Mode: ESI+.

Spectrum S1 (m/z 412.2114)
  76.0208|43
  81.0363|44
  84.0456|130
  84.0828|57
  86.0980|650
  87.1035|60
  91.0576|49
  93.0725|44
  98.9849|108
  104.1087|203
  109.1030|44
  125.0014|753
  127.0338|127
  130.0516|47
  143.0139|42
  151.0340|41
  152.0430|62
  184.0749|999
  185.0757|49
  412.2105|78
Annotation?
A weak lead: LPC 9:1;O, C17H34NO8P, [M+H]+. tR 2.3 min.
Peak assignments: 84.0456 = C4H6NO+ | 84.0828 = C5H10N+ | 86.0980 = C5H12N+ | 93.0725 = C7H9+ | 98.9849 = H4O4P+ | 104.1087 = C5H14NO+ | 109.1030 = C8H13+ | 125.0014 = C2H6O4P+ | 130.0516 = C5H8NO3+ | 184.0749 = C5H15NO4P+ | 412.2105 = C17H35NO8P+ (precursor)

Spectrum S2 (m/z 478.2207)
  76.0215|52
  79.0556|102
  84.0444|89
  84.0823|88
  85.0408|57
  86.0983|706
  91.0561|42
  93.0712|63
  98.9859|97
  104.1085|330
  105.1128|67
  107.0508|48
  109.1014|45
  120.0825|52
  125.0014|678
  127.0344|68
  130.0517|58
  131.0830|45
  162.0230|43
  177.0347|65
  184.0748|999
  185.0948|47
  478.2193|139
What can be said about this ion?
By mass alone: 104.1085 C5H14NO+, 86.0983 C5H12N+, 85.0408 C3H5N2O+, 84.0823 C5H10N+, 79.0556 C6H7+. Formula: undetermined. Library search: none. tR 2.4 min.

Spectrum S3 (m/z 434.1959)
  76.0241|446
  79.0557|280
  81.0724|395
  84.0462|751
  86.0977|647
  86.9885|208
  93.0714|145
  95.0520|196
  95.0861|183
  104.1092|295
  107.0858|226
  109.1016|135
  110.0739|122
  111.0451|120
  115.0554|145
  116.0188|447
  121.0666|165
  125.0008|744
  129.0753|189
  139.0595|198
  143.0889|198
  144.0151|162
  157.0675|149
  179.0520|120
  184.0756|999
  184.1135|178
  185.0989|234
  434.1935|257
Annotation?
By mass alone: 104.1092 C5H14NO+, 95.0520 C6H7O+, 93.0714 C7H9+, 86.0977 C5H12N+, 84.0462 C4H6NO+, 81.0724 C6H9+, 79.0557 C6H7+. Formula: undetermined. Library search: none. tR 2.4 min.

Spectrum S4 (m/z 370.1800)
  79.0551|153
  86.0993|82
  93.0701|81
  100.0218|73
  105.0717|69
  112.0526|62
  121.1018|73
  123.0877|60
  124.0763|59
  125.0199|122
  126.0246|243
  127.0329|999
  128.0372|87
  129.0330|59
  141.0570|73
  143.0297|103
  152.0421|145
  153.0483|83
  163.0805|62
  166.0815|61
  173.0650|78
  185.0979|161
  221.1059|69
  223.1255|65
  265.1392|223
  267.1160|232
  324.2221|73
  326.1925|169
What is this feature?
Precursor loses CO2 to 326.1925. Tentative formulas, best first: C17H28N3O4S+ 0.11. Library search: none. tR 2.4 min.

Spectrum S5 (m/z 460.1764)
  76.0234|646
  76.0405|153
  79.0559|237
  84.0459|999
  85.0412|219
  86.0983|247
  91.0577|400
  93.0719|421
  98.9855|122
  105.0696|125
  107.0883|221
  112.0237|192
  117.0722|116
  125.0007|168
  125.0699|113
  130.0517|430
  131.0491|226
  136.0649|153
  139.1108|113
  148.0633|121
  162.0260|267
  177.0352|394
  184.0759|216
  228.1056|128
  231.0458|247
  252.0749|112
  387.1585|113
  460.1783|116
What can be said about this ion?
By mass alone: 107.0883 C8H11+, 93.0719 C7H9+, 86.0983 C5H12N+, 85.0412 C3H5N2O+, 84.0459 C4H6NO+, 79.0559 C6H7+, 76.0405 C2H6NO2+. Tentative formulas, best first: C19H30N3O8S+ 0.08. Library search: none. tR 2.4 min.

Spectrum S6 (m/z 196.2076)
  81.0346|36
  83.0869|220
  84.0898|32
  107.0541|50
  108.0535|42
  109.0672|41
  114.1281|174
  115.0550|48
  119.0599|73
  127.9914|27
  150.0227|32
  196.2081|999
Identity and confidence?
Tentatively N,N-Dicyclohexylmethylamine, CN(C1CCCCC1)C1CCCCC1 (C13H25N, [M+H]+). Likely class: Organonitrogen compounds. This scan alone may not settle the call. tR 2.4 min.
Structure candidates for C13H25N [M+H]+, most likely first: N,N-Dicyclohexylmethylamine, CN(C1CCCCC1)C1CCCCC1 (0.56) | N-hept-6-enylcyclohexanamine, C=CCCCCCNC1CCCCC1 (0.06) | something else (0.38)
Peak assignments: 83.0869 = C6H11+ | 114.1281 = C7H16N+ (C6H10 lost) | 196.2081 = C13H26N+ (precursor)

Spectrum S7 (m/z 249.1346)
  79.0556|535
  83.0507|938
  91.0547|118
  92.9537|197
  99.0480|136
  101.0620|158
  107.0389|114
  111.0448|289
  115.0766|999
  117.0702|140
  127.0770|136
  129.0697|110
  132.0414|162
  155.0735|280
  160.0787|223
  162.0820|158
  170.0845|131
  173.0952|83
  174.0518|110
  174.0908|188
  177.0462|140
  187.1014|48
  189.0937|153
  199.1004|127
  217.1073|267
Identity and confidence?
Best ion formula, uncertain: C11H21O6+. This scan alone may not settle the call. tR 2.4 min.
Structure candidates for C11H20O6 [M+H]+, most likely first: 6-O-[2-(2-hydroxyethoxy)ethyl] 1-O-methyl hexanedioate, COC(=O)CCCCC(=O)OCCOCCO (in silico) (0.07) | CCOC1(C)OC2C(C)OC(OC)C(O)C2O1 (0.04) | something else (0.89)
Peak assignments: 79.0556 = C6H7+ | 83.0507 = C5H7O+ | 91.0547 = C7H7+ | 101.0620 = C5H9O2+ | 111.0448 = C6H7O2+ | 115.0766 = C6H11O2+ | 117.0702 = C9H9+ | 127.0770 = C7H11O2+ | 129.0697 = C10H9+ | 155.0735 = C8H11O3+ (C3H10O3 lost) | 199.1004 = C10H15O4+ (CH6O2 lost) | 217.1073 = C10H17O5+ (CH4O lost)

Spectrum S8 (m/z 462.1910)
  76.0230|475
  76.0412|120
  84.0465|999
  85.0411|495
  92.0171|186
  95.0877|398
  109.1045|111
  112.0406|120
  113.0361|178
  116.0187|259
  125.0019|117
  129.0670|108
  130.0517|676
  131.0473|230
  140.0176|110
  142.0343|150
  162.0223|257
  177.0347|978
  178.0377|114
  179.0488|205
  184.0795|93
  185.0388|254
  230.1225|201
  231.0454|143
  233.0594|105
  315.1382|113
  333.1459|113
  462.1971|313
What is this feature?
Ion C19H32N3O8S+, likely [M+H]+ of C19H31N3O8S; structure open. Likely class: Carboxylic acids and derivatives. tR 2.4 min.
Peak assignments: 76.0230 = C2H6NS+ | 76.0412 = C2H6NO2+ | 84.0465 = C4H6NO+ | 85.0411 = C3H5N2O+ | 92.0171 = C2H6NOS+ | 95.0877 = C7H11+ | 112.0406 = C5H6NO2+ | 113.0361 = C4H5N2O2+ | 116.0187 = C4H6NOS+ | 129.0670 = C5H9N2O2+ | 130.0517 = C5H8NO3+ | 131.0473 = C4H7N2O3+ | 140.0176 = C6H6NOS+ | 162.0223 = C5H8NO3S+ | 333.1459 = C17H21N2O5+ | 462.1971 = C19H32N3O8S+ (precursor)

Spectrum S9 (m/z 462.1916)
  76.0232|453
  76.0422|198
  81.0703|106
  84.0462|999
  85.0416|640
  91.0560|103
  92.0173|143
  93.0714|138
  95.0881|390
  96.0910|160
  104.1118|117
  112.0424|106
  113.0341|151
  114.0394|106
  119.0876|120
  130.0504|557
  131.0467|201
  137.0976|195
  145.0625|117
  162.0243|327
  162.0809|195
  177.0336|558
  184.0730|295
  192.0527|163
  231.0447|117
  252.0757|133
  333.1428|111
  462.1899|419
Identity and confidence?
Ion C19H32N3O8S+, likely [M+H]+ of C19H31N3O8S; structure open. tR 2.5 min.
Peak assignments: 76.0232 = C2H6NS+ | 81.0703 = C6H9+ | 84.0462 = C4H6NO+ | 85.0416 = C3H5N2O+ | 91.0560 = C7H7+ | 92.0173 = C2H6NOS+ | 93.0714 = C7H9+ | 95.0881 = C7H11+ | 113.0341 = C4H5N2O2+ | 114.0394 = C5H8NS+ | 119.0876 = C9H11+ | 130.0504 = C5H8NO3+ | 131.0467 = C4H7N2O3+ | 137.0976 = C9H13O+ | 145.0625 = C5H9N2O3+ | 162.0243 = C5H8NO3S+ | 184.0730 = C7H10N3O3+ | 192.0527 = C6H10NO6+ | 252.0757 = C8H14NO8+ | 462.1899 = C19H32N3O8S+ (precursor)

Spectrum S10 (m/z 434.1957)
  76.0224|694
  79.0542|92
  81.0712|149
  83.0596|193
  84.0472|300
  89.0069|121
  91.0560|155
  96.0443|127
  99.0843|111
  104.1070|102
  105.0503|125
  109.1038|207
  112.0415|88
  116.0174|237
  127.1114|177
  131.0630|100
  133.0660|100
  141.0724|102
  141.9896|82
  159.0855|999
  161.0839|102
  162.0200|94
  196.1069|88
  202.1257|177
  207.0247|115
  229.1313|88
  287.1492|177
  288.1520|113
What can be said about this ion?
Ion C18H32N3O7S+, likely [M+H]+ of C18H31N3O7S; structure open. Likely class: Carboxylic acids and derivatives. This scan alone may not settle the call. tR 2.5 min.
Structure candidates for C18H31N3O7S [M+H]+, most likely first: CCCCCC(=O)CCSCC(NC(=O)CCC(N)C(=O)O)C(=O)NCC(=O)O (in silico) (0.13) | CCCCCC(CC=O)SCC(NC(=O)CCC(N)C(=O)O)C(=O)NCC(=O)O (0.10) | something else (0.77)
Peak assignments: 76.0224 = C2H6NS+ | 79.0542 = C6H7+ | 81.0712 = C6H9+ | 83.0596 = C4H7N2+ | 89.0069 = C3H5OS+ | 91.0560 = C7H7+ | 96.0443 = C5H6NO+ | 104.1070 = C5H14NO+ | 105.0503 = C3H9N2S+ | 109.1038 = C8H13+ | 112.0415 = C5H6NO2+ | 116.0174 = C4H6NOS+ | 131.0630 = C8H7N2+ | 133.0660 = C9H9O+ | 141.0724 = C11H9+ | 141.9896 = C3N3O4+ | 159.0855 = C8H15OS+ | 161.0839 = C7H13O4+ | 287.1492 = C14H23O6+

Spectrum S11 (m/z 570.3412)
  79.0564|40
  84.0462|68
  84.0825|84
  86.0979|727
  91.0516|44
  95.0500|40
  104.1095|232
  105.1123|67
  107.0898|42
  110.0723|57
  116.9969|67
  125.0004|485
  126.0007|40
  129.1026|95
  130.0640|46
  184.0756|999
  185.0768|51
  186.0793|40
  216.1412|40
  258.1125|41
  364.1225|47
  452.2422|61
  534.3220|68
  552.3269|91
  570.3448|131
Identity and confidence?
By mass alone: 104.1095 C5H14NO+, 86.0979 C5H12N+, 84.0825 C5H10N+, 84.0462 C4H6NO+. Formula: undetermined. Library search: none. tR 2.5 min.

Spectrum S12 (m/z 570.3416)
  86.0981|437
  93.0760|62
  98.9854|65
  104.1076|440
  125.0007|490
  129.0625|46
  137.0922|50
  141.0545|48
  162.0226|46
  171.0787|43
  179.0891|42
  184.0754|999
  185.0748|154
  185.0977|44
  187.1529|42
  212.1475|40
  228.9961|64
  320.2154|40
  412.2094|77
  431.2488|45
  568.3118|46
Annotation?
By mass alone: 104.1076 C5H14NO+, 86.0981 C5H12N+. Formula: undetermined. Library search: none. tR 2.5 min.

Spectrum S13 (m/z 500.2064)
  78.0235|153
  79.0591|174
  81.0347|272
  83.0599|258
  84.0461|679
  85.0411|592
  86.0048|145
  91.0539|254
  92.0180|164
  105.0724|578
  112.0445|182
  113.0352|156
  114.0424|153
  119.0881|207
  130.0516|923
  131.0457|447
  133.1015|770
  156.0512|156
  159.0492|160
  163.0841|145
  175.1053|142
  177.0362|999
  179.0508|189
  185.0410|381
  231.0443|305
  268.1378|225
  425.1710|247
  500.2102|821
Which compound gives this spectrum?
By mass alone: 85.0411 C3H5N2O+, 84.0461 C4H6NO+. Formula: undetermined. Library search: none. tR 2.5 min.

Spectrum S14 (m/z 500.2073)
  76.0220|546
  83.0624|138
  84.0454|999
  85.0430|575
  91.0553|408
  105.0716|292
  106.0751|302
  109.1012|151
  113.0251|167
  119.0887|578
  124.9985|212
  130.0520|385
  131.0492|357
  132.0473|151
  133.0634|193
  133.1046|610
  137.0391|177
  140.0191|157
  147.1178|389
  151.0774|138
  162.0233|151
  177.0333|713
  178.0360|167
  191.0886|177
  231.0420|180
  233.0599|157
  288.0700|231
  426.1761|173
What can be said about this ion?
By mass alone: 113.0251 C5H5O3+, 83.0624 C4H7N2+. Tentative formulas, best first: C22H34N3O8S+ 0.08. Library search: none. tR 2.5 min.

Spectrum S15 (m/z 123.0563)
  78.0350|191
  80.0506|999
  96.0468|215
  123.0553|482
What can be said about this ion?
[M+H]+ of C6H6N2O, probably Nicotinamide, NC(=O)c1cccnc1. Likely class: Pyridines and derivatives. This scan alone may not settle the call. tR 2.6 min.
Structure candidates for C6H6N2O [M+H]+, most likely first: Nicotinamide, NC(=O)c1cccnc1 (0.84) | something else (0.16)
Peak assignments: 78.0350 = C5H4N+ (CH3NO lost) | 80.0506 = C5H6N+ (HNCO lost) | 96.0468 = C5H6NO+ (HCN lost) | 123.0553 = C6H7N2O+ (precursor)

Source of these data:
Organism or sample type: Mus musculus
Mass spectrometer: maXis
This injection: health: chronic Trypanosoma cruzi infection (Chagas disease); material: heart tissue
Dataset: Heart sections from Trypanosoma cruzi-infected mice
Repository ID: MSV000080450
